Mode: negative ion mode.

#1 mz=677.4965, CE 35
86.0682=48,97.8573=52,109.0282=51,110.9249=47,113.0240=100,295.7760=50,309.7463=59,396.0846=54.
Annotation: Tentative composition C40H69O8-. A better scan would help confirm this. RT = 337 s

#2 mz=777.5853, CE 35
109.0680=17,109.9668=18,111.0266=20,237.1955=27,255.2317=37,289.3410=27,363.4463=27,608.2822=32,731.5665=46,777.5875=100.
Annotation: Composition C46H81O9-; not identified further. A better scan would help confirm this. Some main peaks are unassigned, so the spectrum may be mixed. RT = 340 s

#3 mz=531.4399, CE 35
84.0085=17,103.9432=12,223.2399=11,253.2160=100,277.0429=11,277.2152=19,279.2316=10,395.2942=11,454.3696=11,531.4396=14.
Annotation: Tentatively FAHFA 16:1/18:2, CCCCCC=CCC=CC(CCCCCCC(=O)O)OC(=O)CCCCCCCC=CCCCCCC or a related isomer (C34H60O4, [M-H]-). A better scan would help confirm this. (p = 0.67). RT = 337 s.
Ranked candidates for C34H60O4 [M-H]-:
  15% FAHFA 16:1/18:2, CCCCCC=CCC=CC(CCCCCCC(=O)O)OC(=O)CCCCCCCC=CCCCCCC
  11% CCCCCC=CCC=CCC=CCCCCC(=O)OC(CCCCCCCCCCCCC)CC(=O)O
  6% CCC=CCC=CCC=CCCCCCCCC(=O)OC(CCCCCCCCCCCCC)CC(=O)O
  5% CCC=CCC=CCC=CCCCCCCCC(=O)OC(CCCCCCCCCCC)CCCC(=O)O
  4% CCC=CCC=CCC=CCCCCCCCC(=O)OC(CCCCCC)CCCCCCCCC(=O)O
  59% something else

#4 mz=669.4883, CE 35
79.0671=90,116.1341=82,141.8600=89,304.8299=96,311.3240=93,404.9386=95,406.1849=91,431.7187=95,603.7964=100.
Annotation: Tentative composition C38H69O9-. Another ion of the same compound would help confirm this. Some main peaks are unassigned, so the spectrum may be mixed. RT = 339 s

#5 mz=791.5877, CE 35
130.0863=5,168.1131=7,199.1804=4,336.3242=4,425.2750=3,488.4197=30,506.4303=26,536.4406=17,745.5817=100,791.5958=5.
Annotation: Tentative composition C42H84N2O9P-. A better scan would help confirm this. (p = 0.73). RT = 338 s

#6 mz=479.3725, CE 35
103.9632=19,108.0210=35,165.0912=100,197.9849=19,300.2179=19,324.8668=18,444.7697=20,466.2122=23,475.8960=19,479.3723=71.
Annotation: Composition C29H51O5-; not identified further. A better scan would help confirm this. Some main peaks are unassigned, so the spectrum may be mixed. RT = 337 s

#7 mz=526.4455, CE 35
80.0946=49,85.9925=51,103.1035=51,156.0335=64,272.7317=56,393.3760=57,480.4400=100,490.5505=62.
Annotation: Tentative composition C31H60NO5-. Some main peaks are unassigned, so the spectrum may be mixed. RT = 337 s

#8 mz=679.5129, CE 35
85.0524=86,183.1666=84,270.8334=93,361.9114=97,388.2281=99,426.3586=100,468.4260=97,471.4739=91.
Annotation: Tentative composition C40H71O8-. A better scan would help confirm this. Some main peaks are unassigned, so the spectrum may be mixed. RT = 338 s

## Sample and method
Instrument: Obitrap ID-X Tribrid
Run type: pooled QC
Method: HILIC, negative ESI, metabolomics
This injection: material: Bone
Dataset: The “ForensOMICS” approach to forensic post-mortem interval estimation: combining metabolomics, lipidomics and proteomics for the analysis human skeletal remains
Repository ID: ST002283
